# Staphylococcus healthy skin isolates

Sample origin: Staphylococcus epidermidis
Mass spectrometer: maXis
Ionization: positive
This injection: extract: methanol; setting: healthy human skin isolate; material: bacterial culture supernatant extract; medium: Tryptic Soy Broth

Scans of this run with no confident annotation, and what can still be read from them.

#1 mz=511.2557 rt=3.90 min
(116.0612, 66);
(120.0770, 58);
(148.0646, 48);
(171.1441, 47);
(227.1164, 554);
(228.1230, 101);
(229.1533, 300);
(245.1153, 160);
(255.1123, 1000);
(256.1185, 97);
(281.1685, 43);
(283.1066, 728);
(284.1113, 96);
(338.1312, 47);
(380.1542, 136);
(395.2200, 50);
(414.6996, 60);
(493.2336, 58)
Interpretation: Ion formula probably C27H35N4O6+.

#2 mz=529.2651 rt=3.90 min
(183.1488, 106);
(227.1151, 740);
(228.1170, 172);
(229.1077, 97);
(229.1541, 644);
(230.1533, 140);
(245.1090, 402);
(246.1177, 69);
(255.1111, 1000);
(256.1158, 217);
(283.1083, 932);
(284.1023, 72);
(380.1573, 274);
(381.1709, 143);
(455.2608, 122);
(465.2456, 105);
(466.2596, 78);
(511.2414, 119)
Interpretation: Losses from the precursor: CH2O2 + H2O to 465.2456. Ion formula probably C27H37N4O7+. This ion alone may not settle the call.

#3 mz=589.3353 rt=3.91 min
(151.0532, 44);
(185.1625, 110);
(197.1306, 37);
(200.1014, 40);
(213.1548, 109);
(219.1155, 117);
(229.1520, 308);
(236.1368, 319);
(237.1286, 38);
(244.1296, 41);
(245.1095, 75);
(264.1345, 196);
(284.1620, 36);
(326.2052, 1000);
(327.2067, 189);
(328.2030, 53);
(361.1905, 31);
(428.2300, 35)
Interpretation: Likely formula C29H44N6O7 ([M+H]+, ion C29H45N6O7+).

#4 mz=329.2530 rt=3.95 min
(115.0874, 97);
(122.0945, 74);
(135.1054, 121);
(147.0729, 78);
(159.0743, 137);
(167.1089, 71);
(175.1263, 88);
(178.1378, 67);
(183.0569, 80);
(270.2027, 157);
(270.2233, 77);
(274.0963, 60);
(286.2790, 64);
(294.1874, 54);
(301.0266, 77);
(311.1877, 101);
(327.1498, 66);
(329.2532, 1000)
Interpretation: Ion formula probably C16H33N4O3+. This scan alone may not settle the call.

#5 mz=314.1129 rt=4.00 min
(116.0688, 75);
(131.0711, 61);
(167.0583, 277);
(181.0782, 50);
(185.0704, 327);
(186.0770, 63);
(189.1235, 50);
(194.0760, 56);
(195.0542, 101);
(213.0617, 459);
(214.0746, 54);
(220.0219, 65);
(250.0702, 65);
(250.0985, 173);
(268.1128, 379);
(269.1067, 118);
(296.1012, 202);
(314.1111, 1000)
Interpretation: Losses from the precursor: H2O to 296.1012, CH2O2 + H2O to 250.0985, C5H7NO3 to 185.0704. The ion is C16H16N3O4+.

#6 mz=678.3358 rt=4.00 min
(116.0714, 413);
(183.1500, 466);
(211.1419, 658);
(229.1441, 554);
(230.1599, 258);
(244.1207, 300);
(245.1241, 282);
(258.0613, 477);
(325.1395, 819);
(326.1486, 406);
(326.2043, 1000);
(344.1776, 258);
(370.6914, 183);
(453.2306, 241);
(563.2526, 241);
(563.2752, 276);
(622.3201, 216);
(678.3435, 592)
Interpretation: By mass alone: 116.0714 C5H10NO2+. Formula: undetermined. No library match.

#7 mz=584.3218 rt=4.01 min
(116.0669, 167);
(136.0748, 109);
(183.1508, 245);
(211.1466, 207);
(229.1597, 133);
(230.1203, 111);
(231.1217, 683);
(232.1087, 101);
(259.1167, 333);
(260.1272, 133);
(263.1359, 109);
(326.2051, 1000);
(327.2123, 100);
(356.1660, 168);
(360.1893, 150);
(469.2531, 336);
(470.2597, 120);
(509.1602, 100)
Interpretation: Candidate ion formulas, none certain: C30H50NO8S+ 0.10. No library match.

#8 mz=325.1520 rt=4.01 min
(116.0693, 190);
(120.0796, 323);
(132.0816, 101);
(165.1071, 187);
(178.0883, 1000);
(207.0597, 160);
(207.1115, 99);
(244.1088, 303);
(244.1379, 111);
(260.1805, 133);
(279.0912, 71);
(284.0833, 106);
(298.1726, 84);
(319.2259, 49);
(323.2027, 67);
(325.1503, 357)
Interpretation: Ion formula probably C19H21N2O3+. This scan alone may not settle the call. Much of the strong signal is not assigned to this ion.

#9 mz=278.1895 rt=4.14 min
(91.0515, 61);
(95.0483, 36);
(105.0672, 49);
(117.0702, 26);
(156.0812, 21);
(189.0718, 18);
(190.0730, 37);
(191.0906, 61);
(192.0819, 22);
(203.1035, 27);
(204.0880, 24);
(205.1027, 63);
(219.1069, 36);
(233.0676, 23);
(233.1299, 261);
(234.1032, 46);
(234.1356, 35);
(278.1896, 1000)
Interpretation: Losses from the precursor: C2H7N to 233.1299. The ion is C20H24N+.

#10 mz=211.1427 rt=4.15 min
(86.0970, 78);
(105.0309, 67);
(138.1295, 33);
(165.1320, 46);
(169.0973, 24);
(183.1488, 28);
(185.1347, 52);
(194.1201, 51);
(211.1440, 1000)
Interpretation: Losses from the precursor: CO to 183.1488, C3H6 to 169.0973. Likely formula C11H18N2O2 ([M+H]+, ion C11H19N2O2+).

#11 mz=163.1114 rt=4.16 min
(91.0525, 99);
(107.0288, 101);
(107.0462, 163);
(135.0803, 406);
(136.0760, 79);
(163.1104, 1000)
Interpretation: Losses from the precursor: C2H4 to 135.0803. Likely formula C11H14O ([M+H]+, ion C11H15O+).
Chance of each structure for C11H14O [M+H]+: 5,7-dimethyl-3,4-dihydro-2H-chromene, Cc1cc(C)c2c(c1)OCCC2 (5%); 5,8-dimethyl-3,4-dihydro-2H-chromene, Cc1ccc(C)c2c1CCCO2 (4%); CCc1cc(O)cc2c1CCC2 (in silico) (3%); other (88%)

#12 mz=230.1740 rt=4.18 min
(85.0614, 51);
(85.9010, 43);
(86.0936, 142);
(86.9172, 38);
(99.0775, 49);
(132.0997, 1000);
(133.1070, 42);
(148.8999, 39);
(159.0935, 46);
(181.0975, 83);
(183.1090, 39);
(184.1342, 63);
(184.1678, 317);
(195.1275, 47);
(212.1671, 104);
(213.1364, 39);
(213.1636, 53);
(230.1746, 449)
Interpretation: Losses from the precursor: CH2O2 to 184.1678. The ion is C12H24NO3+. This scan alone may not settle the call. Much of the strong signal is not assigned to this ion.

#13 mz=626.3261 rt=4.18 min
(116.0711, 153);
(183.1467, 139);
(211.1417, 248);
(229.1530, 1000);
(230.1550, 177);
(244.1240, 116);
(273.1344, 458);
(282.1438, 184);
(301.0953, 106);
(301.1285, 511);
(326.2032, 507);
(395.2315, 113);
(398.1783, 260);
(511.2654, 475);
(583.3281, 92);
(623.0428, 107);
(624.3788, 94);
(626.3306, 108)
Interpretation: Likely formula C31H43N7O7 ([M+H]+, ion C31H44N7O7+). Class: Carboxylic acids and derivatives. This scan alone may not settle the call.

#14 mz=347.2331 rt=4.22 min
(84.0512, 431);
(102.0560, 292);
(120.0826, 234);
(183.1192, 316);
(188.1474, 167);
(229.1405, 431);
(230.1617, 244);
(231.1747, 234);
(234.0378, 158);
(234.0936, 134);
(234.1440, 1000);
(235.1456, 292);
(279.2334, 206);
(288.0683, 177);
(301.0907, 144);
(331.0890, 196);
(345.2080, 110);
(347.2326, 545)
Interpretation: The ion is C20H31N2O3+. This scan alone may not settle the call. Much of the strong signal is not assigned to this ion.

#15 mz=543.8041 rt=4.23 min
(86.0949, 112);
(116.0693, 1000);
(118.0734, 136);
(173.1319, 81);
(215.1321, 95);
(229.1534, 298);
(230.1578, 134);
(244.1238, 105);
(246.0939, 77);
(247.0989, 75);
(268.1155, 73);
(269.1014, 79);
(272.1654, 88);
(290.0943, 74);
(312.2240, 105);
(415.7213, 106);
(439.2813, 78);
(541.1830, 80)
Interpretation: By mass alone: 116.0693 C5H10NO2+, 86.0949 C5H12N+. Formula: undetermined. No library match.

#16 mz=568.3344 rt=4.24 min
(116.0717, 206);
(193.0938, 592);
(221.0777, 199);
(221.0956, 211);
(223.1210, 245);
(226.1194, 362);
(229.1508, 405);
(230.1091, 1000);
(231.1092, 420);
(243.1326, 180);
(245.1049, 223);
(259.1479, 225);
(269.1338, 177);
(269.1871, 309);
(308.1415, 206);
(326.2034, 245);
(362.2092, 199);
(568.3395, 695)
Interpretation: By mass alone: 116.0717 C5H10NO2+. Formula: undetermined. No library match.

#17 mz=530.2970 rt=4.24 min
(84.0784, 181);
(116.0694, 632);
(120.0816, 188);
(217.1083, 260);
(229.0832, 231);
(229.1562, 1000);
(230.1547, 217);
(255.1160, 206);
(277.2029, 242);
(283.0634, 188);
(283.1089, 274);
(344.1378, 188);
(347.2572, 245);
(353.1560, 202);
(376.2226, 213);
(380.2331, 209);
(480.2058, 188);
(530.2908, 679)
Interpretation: By mass alone: 116.0694 C5H10NO2+. Candidate ion formulas, none certain: C26H44NO10+ 0.14. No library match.

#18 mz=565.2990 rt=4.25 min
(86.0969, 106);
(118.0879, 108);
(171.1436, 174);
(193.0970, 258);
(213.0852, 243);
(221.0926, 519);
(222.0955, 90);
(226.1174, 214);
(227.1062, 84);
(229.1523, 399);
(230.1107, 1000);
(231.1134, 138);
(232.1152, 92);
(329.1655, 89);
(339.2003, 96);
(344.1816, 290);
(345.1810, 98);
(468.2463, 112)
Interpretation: By mass alone: 118.0879 C5H12NO2+, 86.0969 C5H12N+. Formula: undetermined. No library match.

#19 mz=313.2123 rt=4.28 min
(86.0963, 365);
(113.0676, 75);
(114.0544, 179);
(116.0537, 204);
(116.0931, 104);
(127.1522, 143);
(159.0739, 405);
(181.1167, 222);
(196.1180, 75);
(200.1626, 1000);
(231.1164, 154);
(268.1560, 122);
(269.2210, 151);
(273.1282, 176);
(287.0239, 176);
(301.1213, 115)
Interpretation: Losses from the precursor: CO2 to 269.2210, C2H7N to 268.1560. The ion is C16H29N2O4+. This scan alone may not settle the call.

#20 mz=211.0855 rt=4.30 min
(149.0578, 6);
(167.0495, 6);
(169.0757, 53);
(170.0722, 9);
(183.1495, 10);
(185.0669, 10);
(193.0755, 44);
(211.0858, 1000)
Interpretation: Losses from the precursor: H2O to 193.0755, C2H2O to 169.0757. Likely 1-acetyl beta carboline, CC(=O)c1nccc2c1[nH]c1ccccc12 (C13H10N2O, [M+H]+).
Chance of each structure for C13H10N2O [M+H]+: 1-acetyl beta carboline, CC(=O)c1nccc2c1[nH]c1ccccc12 (73%); 1-(9H-pyrido[3,4-b]indol-4-yl)ethanone, CC(=O)c1cncc2[nH]c3ccccc3c12 (5%); other (22%)

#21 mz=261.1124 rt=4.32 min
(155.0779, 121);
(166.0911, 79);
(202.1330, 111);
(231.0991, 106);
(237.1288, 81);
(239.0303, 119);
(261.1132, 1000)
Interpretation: Ion formula probably C15H17O4+. This scan alone may not settle the call.

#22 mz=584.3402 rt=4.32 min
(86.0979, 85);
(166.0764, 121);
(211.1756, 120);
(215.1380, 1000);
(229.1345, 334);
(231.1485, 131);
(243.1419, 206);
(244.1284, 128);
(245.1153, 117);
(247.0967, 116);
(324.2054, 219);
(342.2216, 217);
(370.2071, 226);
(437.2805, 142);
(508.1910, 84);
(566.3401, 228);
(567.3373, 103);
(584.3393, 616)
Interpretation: By mass alone: 86.0979 C5H12N+. Formula: undetermined. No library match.

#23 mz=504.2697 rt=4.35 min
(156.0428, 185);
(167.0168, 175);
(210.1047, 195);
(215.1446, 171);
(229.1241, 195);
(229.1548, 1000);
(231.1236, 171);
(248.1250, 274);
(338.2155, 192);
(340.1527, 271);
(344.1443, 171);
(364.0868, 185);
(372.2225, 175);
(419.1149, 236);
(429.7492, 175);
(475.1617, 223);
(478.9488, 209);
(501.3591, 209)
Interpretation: Ion formula probably C26H38N3O7+. This scan alone may not settle the call.
Chance of each structure for C26H37N3O7 [M+H]+: CCC(C)C(NC(=O)C1CCCN1C(=O)C(NC(=O)c1ccccc1OC(C)=O)C(C)CC)C(=O)O (12%); other (88%)

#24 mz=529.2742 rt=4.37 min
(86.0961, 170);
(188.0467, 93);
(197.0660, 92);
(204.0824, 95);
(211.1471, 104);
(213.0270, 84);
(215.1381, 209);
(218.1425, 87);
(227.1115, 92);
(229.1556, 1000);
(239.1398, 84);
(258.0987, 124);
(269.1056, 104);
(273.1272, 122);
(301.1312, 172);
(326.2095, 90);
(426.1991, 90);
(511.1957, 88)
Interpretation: By mass alone: 86.0961 C5H12N+. Commonly read as 86.0961 (leucine or isoleucine immonium), though other structures fit. Formula: undetermined. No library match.

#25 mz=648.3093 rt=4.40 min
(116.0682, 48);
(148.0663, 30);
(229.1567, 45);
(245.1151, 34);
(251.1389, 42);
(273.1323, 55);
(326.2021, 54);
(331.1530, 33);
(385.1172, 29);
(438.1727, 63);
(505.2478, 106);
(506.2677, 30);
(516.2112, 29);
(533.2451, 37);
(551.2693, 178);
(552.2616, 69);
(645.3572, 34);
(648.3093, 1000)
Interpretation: Likely formula C31H43N7O7 ([M+Na]+, ion C31H43N7NaO7+). This ion alone may not settle the call.
